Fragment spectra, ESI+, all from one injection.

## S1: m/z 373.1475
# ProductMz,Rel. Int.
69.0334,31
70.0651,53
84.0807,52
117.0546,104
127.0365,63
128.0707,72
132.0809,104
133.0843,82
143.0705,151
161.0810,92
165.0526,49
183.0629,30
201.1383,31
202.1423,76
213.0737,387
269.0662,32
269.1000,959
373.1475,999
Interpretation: Best ion formula, uncertain: C15H26NaO9+. Retention 4.1 min.
Ranked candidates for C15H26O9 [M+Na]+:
CC(O)CC(=O)OC(C)CC(=O)OC(C)CC(=O)OCC(O)CO: 0.07
2,3-bis(3-hydroxybutanoyloxy)propyl 3-hydroxybutanoate, CC(O)CC(=O)OCC(COC(=O)CC(C)O)OC(=O)CC(C)O: 0.05
none of these: 0.88

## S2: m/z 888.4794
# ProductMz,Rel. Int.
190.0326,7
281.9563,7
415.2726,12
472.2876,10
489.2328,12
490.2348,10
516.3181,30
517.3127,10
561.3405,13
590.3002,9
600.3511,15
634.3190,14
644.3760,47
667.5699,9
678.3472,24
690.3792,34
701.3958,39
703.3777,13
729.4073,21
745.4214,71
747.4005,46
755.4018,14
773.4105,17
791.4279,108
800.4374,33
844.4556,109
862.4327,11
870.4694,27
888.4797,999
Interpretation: Neutral losses: H2O to 870.4694. Likely formula C40H67N9O12 ([M+Na]+, ion C40H67N9NaO12+). Another ion of the same compound would help confirm this. Retention 4.1 min.

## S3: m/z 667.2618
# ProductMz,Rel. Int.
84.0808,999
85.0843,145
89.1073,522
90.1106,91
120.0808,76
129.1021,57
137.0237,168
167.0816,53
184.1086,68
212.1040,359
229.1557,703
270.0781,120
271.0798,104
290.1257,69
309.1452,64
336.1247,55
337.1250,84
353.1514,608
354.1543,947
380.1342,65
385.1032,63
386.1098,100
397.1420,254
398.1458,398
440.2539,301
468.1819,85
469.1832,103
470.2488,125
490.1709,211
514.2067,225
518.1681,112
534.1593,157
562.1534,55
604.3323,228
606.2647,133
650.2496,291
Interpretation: Low-mass fragments fit 167.0816 C8H11N2O2+, 129.1021 C6H13N2O+, 120.0808 C8H10N+, 89.1073 C4H13N2+, 84.0808 C5H10N+. Commonly read as 84.0808 (lysine or pipecolate immonium), though other structures fit. Retention 4.2 min.

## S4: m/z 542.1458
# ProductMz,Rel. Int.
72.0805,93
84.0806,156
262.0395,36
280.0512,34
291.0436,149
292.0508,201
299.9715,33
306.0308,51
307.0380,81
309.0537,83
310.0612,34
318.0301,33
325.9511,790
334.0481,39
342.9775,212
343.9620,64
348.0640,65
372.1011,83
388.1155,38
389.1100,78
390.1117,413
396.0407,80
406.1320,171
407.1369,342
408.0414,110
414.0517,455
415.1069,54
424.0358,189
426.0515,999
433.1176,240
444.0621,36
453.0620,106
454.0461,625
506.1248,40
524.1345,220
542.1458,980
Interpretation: Neutral losses: H2O to 524.1345. Low-mass fragments fit 84.0806 C5H10N+, 72.0805 C4H10N+. Commonly read as 84.0806 (lysine or pipecolate immonium), though other structures fit. Retention 4.1 min.

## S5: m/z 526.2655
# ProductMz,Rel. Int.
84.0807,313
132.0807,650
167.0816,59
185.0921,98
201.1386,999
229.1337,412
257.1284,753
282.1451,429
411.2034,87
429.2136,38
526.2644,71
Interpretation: Low-mass fragments fit 167.0816 C8H11N2O2+, 132.0807 C9H10N+, 84.0807 C5H10N+. Commonly read as 84.0807 (lysine or pipecolate immonium), though other structures fit. Retention 4.1 min.

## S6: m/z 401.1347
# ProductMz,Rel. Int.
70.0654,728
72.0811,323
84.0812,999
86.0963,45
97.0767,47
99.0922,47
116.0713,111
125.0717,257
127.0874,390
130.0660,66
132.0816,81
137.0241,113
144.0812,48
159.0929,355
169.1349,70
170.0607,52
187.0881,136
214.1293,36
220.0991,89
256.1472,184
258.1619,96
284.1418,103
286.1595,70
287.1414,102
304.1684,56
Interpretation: Low-mass fragments fit 84.0812 C5H10N+, 72.0811 C4H10N+, 70.0654 C4H8N+. Commonly read as 84.0812 (lysine or pipecolate immonium), 70.0654 (proline immonium), though other structures fit. Retention 4.1 min.

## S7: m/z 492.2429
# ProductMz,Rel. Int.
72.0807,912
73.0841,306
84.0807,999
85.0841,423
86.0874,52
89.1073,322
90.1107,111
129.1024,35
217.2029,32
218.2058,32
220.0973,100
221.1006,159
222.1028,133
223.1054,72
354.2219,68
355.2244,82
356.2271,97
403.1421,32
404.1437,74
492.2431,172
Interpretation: Low-mass fragments fit 89.1073 C4H13N2+, 84.0807 C5H10N+, 72.0807 C4H10N+. Commonly read as 84.0807 (lysine or pipecolate immonium), though other structures fit. Retention 4.1 min.

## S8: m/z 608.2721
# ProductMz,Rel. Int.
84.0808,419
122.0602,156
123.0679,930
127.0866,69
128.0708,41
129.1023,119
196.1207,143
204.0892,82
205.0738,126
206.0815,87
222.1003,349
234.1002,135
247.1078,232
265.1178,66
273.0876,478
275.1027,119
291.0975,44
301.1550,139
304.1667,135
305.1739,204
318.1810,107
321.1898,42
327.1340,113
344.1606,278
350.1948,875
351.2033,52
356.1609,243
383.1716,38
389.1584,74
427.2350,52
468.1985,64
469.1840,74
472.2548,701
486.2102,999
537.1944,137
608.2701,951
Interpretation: Best ion formula, uncertain: C29H39N5NaO8+. Another ion of the same compound would help confirm this. Retention 4.0 min.

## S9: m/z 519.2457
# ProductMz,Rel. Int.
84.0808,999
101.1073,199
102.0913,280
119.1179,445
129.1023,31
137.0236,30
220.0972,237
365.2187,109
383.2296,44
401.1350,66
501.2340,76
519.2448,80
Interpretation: Low-mass fragments fit 119.1179 C5H15N2O+, 102.0913 C5H12NO+, 101.1073 C5H13N2+, 84.0808 C5H10N+. Commonly read as 84.0808 (lysine or pipecolate immonium), though other structures fit. Candidate ion formulas, none certain: C25H35N4O8+ 0.53. The first would be C25H34N4O8 as [M+H]+. Retention 4.0 min.

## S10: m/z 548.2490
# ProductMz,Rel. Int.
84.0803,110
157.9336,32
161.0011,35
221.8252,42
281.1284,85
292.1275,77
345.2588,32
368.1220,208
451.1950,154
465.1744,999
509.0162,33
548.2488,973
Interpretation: Best ion formula, uncertain: C24H39KN5O7+. Another ion of the same compound would help confirm this. Retention 4.2 min.

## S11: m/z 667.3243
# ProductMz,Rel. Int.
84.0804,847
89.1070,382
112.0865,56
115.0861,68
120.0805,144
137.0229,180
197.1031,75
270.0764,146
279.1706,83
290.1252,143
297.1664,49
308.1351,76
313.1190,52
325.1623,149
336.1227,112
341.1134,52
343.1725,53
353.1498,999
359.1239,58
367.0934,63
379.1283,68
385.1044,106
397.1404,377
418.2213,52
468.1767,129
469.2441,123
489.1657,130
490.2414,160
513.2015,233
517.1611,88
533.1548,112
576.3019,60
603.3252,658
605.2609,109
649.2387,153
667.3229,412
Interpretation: Low-mass fragments fit 120.0805 C8H10N+, 115.0861 C5H11N2O+, 112.0865 C5H10N3+, 89.1070 C4H13N2+, 84.0804 C5H10N+. Commonly read as 84.0804 (lysine or pipecolate immonium), though other structures fit. Retention 4.2 min.

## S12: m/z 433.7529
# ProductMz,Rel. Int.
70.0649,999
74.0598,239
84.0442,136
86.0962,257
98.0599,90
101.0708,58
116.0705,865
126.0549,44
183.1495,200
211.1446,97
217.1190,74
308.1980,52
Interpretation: Low-mass fragments fit 116.0705 C5H10NO2+, 86.0962 C5H12N+, 84.0442 C4H6NO+, 74.0598 C3H8NO+, 70.0649 C4H8N+. Commonly read as 86.0962 (leucine or isoleucine immonium), 70.0649 (proline immonium), though other structures fit. Retention 4.1 min.

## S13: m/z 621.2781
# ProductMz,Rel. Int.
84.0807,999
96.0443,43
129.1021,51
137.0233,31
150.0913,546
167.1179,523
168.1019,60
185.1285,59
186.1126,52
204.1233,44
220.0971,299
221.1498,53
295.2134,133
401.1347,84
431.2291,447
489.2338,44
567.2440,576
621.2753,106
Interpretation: Neutral losses: 3 H2O to 567.2440. Low-mass fragments fit 167.1179 C9H15N2O+, 150.0913 C9H12NO+, 129.1021 C6H13N2O+, 84.0807 C5H10N+. Commonly read as 84.0807 (lysine or pipecolate immonium), though other structures fit. Candidate ion formulas, none certain: C29H41N4O11+ 0.14. Retention 4.1 min.

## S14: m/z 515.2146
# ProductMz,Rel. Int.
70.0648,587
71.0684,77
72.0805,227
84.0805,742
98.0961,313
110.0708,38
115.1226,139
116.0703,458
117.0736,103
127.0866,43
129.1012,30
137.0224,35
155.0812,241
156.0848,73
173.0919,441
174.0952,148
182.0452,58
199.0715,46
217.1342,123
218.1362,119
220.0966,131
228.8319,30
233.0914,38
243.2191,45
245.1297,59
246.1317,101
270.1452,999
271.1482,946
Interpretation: Best ion formula, uncertain: C25H31N4O8+. Another ion of the same compound would help confirm this. Retention 4.1 min.

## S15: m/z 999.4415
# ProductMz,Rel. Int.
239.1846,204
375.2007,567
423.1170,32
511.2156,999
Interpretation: Tentatively Cepaciachelin, NCCCCNC(=O)C(CCCCNC(=O)c1cccc(O)c1O)NC(=O)c1cccc(O)c1O (C24H32N4O7, [2M+Na]+). Another ion of the same compound would help confirm this. Retention 4.1 min.

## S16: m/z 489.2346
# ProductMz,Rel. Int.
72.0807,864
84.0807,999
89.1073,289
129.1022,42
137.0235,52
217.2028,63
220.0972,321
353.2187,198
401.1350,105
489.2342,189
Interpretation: [M+H]+ of C24H32N4O7, probably Cepaciachelin, NCCCCNC(=O)C(CCCCNC(=O)c1cccc(O)c1O)NC(=O)c1cccc(O)c1O. Likely class: Benzene and substituted derivatives. Retention 4.1 min.
Ranked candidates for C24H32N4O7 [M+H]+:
Cepaciachelin, NCCCCNC(=O)C(CCCCNC(=O)c1cccc(O)c1O)NC(=O)c1cccc(O)c1O: 0.73
none of these: 0.27

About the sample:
Organism or sample type: Burkholderia
Mass spectrometer: Orbitrap ID-X
This injection: medium: M9; extract: butanol; method: Orbitrap ID-X LC-MS/MS
Title: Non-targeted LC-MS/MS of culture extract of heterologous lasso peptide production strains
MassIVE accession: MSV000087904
